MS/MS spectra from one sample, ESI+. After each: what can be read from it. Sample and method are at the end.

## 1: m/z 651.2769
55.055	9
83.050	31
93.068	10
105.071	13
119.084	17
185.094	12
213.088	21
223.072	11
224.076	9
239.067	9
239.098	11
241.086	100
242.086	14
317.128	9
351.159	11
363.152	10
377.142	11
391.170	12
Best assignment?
Tentative composition C36H43O11+. This scan alone may not settle the call. It comes off at 16.2 min.

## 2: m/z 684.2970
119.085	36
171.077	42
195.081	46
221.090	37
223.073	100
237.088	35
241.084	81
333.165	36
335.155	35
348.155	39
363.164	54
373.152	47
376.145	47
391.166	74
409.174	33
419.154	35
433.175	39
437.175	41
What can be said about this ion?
Small ions: 119.085 C9H11+. It comes off at 16.2 min.

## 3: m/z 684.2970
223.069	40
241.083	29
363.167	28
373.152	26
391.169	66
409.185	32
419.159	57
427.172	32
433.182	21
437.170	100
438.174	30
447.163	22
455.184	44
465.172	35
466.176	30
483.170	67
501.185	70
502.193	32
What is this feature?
Tentative formulas, best first: C29H51NO15P+ (score 0.11, explains 100%). It comes off at 16.2 min.

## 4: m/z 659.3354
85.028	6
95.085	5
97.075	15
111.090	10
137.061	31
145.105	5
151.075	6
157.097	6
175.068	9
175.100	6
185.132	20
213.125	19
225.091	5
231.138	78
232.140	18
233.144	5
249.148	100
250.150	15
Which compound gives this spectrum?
Small ions: 97.075 C5H9N2+, 85.028 C4H5O2+. It comes off at 16.3 min.

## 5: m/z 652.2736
83.050	59	C5H7O+
225.091	25
241.082	28	C10H13N2O5+
379.167	19	C27H23O2+
391.162	33
407.156	29
417.140	21
425.169	64	C23H25N2O6+
435.161	49	C23H23N4O5+
453.167	100
454.176	26
463.156	29	C24H23N4O6+ (C12H15NO lost)
471.178	31
481.159	55	C30H25O6+ (C6H13N5O lost)
483.175	25	C30H27O6+ (C6H11N5O lost)
499.172	55	C30H27O7+ (C6H11N5 lost)
500.181	23
517.176	36
What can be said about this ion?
Tentative composition C36H38N5O7+. (p = 0.53). It comes off at 16.3 min.

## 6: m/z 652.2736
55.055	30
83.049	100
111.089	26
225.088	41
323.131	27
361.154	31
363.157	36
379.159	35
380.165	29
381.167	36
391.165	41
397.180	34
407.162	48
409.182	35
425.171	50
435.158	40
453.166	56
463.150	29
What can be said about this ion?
Small ions: 83.049 C5H7O+, 55.055 C4H7+. It comes off at 16.3 min.

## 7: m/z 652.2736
83.050	70	C5H7O+
225.090	25
379.164	29	C22H23N2O4+
381.098	22	C22H13N4O3+
389.149	22
407.162	57	C28H23O3+
409.177	26
425.174	61
435.157	59	C29H23O4+
453.167	100
454.172	30
463.147	44	C25H23N2O7+ (C11H15N3 lost)
471.179	35
481.161	85	C30H25O6+ (C6H13N5O lost)
482.166	30
499.175	72	C30H27O7+ (C6H11N5 lost)
500.177	30
517.186	43	C31H25N4O4+ (C5H13NO3 lost)
Annotation?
Tentative composition C36H38N5O7+. (p = 0.53). It comes off at 16.4 min.

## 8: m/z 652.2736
55.056	40
83.050	100	C5H7O+
225.090	34
361.160	28	C27H21O+
363.164	44	C17H23N4O5+
365.149	29
379.162	59
381.165	35
389.150	41
391.166	48	C28H23O2+
393.150	32
407.163	73	C28H23O3+
409.175	37
417.143	32	C24H21N2O5+
425.176	49
435.155	55
453.163	70	C24H25N2O7+ (C12H13N3 lost)
481.160	48	C30H25O6+ (C6H13N5O lost)
Best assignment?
Tentative composition C36H38N5O7+. (p = 0.53). It comes off at 16.4 min.

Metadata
Organism or sample type: Sarcandra hainanensis
MS platform: 6520B Q-TOF LC/MS
Material: plant extract
Project: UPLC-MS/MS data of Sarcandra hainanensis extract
